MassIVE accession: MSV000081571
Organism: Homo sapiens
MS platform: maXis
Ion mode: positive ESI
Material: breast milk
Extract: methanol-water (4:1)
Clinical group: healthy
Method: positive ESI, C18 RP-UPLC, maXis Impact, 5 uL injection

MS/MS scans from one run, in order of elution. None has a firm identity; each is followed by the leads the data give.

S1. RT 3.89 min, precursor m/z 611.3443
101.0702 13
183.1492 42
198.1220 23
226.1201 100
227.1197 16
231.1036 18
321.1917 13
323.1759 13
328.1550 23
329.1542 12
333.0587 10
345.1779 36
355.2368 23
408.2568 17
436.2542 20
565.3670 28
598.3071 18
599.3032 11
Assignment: Small ions: 101.0702 C4H9N2O+.

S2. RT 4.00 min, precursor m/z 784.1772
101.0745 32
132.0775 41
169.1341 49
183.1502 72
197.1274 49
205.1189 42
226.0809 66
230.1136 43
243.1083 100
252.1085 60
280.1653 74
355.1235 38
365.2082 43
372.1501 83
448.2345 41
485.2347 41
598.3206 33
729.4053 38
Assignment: Small ions: 169.1341 C9H17N2O+.

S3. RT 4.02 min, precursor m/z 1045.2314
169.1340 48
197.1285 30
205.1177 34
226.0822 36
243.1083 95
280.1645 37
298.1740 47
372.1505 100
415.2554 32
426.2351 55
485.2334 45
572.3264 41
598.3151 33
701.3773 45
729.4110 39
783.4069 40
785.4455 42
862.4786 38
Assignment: Small ions: 169.1340 C9H17N2O+.

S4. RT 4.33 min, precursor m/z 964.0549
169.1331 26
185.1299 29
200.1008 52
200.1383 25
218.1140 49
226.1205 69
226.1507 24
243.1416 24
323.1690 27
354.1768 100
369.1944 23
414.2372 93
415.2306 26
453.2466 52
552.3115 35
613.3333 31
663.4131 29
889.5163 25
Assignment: Unknown.

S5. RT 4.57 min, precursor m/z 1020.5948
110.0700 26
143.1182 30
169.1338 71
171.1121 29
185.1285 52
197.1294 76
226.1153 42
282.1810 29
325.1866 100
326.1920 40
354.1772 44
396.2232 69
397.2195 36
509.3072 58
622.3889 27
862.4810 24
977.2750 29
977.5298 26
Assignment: Small ions: 169.1338 C9H17N2O+, 143.1182 C7H15N2O+.

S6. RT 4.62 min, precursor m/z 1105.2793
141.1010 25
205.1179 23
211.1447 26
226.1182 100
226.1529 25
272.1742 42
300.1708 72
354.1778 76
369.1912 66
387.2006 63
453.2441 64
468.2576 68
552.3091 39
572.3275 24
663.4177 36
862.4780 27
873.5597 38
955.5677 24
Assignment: No annotation.

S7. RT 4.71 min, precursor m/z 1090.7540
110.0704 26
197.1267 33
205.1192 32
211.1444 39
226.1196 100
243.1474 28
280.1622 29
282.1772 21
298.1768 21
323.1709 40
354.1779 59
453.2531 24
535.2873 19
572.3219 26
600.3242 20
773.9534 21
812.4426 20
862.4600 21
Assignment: Small ions: 110.0704 C5H8N3+.

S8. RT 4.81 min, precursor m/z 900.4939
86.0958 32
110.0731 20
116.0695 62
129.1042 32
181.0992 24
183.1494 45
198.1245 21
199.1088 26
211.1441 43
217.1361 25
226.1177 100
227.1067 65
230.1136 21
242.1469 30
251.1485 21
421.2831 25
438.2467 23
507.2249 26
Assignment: Small ions: 116.0695 C5H10NO2+, 86.0958 C5H12N+.
